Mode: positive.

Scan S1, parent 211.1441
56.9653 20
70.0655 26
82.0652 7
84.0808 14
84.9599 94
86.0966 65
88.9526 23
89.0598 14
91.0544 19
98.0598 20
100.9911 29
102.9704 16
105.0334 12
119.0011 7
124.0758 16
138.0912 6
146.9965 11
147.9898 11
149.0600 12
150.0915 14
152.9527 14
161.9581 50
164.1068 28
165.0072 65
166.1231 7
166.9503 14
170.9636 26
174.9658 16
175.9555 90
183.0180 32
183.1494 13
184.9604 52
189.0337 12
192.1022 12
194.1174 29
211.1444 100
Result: Composition C11H19N2O2+; not identified further. This scan alone may not settle the call. Some main peaks are unassigned, so the spectrum may be mixed. Elutes at 2.0 min.

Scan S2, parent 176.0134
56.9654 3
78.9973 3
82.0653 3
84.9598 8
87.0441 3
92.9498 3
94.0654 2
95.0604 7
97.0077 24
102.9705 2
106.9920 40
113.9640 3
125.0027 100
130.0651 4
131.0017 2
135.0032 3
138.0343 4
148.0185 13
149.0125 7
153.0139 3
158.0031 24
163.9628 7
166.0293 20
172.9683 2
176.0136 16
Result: Probably not a sample metabolite as such: calcium adduct ion, CaC6H6N3O+. Estimated probability 0.83. Elutes at 2.1 min.

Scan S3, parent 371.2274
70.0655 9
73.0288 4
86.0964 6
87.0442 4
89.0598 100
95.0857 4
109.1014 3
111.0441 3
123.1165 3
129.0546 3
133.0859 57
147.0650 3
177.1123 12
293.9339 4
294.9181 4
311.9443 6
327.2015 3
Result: Likely Octaethylene glycol, OCCOCCOCCOCCOCCOCCOCCOCCO (C16H34O9, [M+H]+). Likely class: Organooxygen compounds. Estimated probability 0.89. Elutes at 2.1 min.
Ranked candidates for C16H34O9 [M+H]+: Octaethylene glycol, OCCOCCOCCOCCOCCOCCOCCOCCO, p=0.89; something else, p=0.11
Annotated peaks: 177.1123: C8H17O4+ (loss of C8H18O5); 133.0859: C6H13O3+; 95.0857: C7H11+; 89.0598: C4H9O2+; 87.0442: C4H7O2+

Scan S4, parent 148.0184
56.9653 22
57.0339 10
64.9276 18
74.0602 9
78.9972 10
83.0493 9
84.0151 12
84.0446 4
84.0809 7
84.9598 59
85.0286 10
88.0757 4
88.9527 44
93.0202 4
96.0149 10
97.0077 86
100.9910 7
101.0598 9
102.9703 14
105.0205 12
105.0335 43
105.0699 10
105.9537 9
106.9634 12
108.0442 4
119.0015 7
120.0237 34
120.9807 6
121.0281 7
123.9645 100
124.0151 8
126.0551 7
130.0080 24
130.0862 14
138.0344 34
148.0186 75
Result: Likely inorganic or metal-containing ion. This scan alone may not settle the call. Estimated probability 0.78. Elutes at 2.1 min.

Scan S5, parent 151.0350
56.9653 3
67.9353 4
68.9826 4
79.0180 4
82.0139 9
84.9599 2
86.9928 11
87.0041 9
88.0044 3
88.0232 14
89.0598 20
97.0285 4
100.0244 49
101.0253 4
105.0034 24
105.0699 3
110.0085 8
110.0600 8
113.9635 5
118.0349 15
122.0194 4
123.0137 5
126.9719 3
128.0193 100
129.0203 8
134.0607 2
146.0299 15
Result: Probably not a sample metabolite as such: magnesium adduct ion, MgC5H7N2O2+. This scan alone may not settle the call. Estimated probability 0.77. Elutes at 2.1 min.

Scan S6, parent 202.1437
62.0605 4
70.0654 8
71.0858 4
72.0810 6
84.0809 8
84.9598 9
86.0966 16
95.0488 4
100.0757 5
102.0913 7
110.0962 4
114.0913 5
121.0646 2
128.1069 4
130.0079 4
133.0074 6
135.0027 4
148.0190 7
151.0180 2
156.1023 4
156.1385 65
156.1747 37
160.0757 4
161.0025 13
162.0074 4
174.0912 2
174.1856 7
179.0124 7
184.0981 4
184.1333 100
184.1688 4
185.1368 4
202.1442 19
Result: Best ion formula, uncertain: C10H20NO3+. Estimated probability 0.88. Elutes at 2.1 min.
Annotated peaks: 202.1442: precursor; 184.1333: C10H18NO2+ (loss of H2O); 156.1385: C9H18NO+ (loss of CH2O2); 156.1023: C8H14NO2+ (loss of C2H6O); 128.1069: C7H14NO+ (loss of C3H6O2); 114.0913: C6H12NO+ (loss of C4H8O2); 102.0913: C5H12NO+ (loss of C5H8O2); 100.0757: C5H10NO+ (loss of C5H10O2); 86.0966: C5H12N+ (loss of C5H8O3); 84.0809: C5H10N+ (loss of C5H10O3); 72.0810: C4H10N+ (loss of C6H10O3); 70.0654: C4H8N+ (loss of C6H12O3)

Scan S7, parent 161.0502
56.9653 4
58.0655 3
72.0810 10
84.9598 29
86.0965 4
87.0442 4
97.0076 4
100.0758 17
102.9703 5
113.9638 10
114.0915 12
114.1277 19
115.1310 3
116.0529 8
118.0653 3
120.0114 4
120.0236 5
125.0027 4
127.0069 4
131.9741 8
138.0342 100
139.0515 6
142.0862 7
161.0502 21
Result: Fragments with one fitting formula: 100.0758 C5H10NO+. No formula scored well. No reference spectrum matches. Elutes at 2.1 min.

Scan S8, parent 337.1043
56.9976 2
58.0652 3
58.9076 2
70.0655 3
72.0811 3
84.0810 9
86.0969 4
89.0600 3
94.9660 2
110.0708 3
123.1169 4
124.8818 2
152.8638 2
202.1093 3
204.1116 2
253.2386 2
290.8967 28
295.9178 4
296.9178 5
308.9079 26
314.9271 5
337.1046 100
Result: Fragments with one fitting formula: 123.1169 C9H15+, 110.0708 C5H8N3+, 89.0600 C4H9O2+, 86.0969 C5H12N+, 84.0810 C5H10N+, 72.0811 C4H10N+, 70.0655 C4H8N+, 58.0652 C3H8N+, 56.9976 C2HO2+. No formula scored well. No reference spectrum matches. Elutes at 2.2 min.

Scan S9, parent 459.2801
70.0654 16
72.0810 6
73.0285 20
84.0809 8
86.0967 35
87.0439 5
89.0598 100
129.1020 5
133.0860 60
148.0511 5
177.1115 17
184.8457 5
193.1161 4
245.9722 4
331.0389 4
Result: Fragments with one fitting formula: 133.0860 C6H13O3+, 89.0598 C4H9O2+, 87.0439 C4H7O2+, 86.0967 C5H12N+, 84.0809 C5H10N+, 73.0285 C3H5O2+, 72.0810 C4H10N+, 70.0654 C4H8N+. Formula candidates: C21H39N4O7+, score 0.12. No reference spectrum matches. Elutes at 2.2 min.

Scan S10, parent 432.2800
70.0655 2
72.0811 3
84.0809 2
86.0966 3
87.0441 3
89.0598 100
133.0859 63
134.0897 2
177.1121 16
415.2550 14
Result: Likely Nonaethylene glycol, OCCOCCOCCOCCOCCOCCOCCOCCOCCO (C18H38O10, [M+NH4]+). Likely class: Organooxygen compounds. Estimated probability 0.87. Elutes at 2.2 min.
Ranked candidates for C18H38O10 [M+NH4]+: Nonaethylene glycol, OCCOCCOCCOCCOCCOCCOCCOCCOCCO, p=0.87; something else, p=0.13
Annotated peaks: 415.2550: C18H39O10+ (loss of NH3); 177.1121: C8H17O4+; 133.0859: C6H13O3+; 89.0598: C4H9O2+

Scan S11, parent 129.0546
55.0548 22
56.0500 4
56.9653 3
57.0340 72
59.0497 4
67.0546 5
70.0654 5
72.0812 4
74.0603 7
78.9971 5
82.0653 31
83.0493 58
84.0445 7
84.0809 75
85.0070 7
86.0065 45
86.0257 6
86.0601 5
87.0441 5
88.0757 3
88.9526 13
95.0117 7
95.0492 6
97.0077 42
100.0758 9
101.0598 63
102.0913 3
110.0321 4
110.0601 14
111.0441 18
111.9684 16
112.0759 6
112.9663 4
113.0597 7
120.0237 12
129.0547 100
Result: Losses from the precursor: H2O to 111.0441, CO to 101.0598, CH2O2 to 83.0493, C2H2O3 to 55.0548. Fragments with one fitting formula: 111.0441 C6H7O2+, 101.0598 C5H9O2+, 95.0492 C6H7O+, 87.0441 C4H7O2+, 84.0445 C4H6NO+, 83.0493 C5H7O+, 67.0546 C5H7+, 57.0340 C3H5O+, 56.0500 C3H6N+, 55.0548 C4H7+. No formula scored well. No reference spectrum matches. Elutes at 2.2 min.

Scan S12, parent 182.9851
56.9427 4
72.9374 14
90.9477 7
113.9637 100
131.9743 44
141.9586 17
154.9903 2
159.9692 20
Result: Likely inorganic or metal-containing ion. Estimated probability 0.80. Elutes at 2.3 min.

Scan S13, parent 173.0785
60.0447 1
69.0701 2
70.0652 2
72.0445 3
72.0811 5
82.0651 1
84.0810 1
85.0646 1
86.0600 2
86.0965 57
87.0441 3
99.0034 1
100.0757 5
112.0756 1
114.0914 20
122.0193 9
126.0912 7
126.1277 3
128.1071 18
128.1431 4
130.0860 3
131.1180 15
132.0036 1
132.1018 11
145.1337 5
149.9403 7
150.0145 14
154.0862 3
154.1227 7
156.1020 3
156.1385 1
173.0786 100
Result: No formula scored well. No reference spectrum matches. Elutes at 2.3 min.

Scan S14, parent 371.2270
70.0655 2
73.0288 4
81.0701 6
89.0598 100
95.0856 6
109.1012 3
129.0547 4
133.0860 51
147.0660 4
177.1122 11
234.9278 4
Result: Likely Octaethylene glycol, OCCOCCOCCOCCOCCOCCOCCOCCO (C16H34O9, [M+H]+). Likely class: Organooxygen compounds. Estimated probability 0.89. Elutes at 2.3 min.
Ranked candidates for C16H34O9 [M+H]+: Octaethylene glycol, OCCOCCOCCOCCOCCOCCOCCOCCO, p=0.89; something else, p=0.11
Annotated peaks: 177.1122: C8H17O4+ (loss of C8H18O5); 133.0860: C6H13O3+; 129.0547: C6H9O3+; 95.0856: C7H11+; 89.0598: C4H9O2+; 81.0701: C6H9+; 73.0288: C3H5O2+

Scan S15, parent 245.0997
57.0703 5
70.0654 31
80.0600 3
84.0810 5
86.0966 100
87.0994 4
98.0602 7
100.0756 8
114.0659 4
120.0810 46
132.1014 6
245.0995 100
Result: Best ion formula, uncertain: C14H14NO3+. What was isolated is the M+1 isotope of that ion. Elutes at 2.4 min.

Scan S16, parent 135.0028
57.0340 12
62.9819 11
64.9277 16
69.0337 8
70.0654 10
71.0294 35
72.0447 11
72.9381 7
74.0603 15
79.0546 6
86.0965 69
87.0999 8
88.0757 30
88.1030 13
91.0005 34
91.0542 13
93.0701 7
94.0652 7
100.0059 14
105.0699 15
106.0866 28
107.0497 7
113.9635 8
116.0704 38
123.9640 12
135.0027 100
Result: No formula scored well. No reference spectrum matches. Elutes at 2.4 min.

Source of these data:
Mass spectrometer: Q Exactive
Study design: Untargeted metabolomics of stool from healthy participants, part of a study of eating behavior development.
Method: C18 RP-UHPLC, Q Exactive, positive mode
Run type: blank
Study: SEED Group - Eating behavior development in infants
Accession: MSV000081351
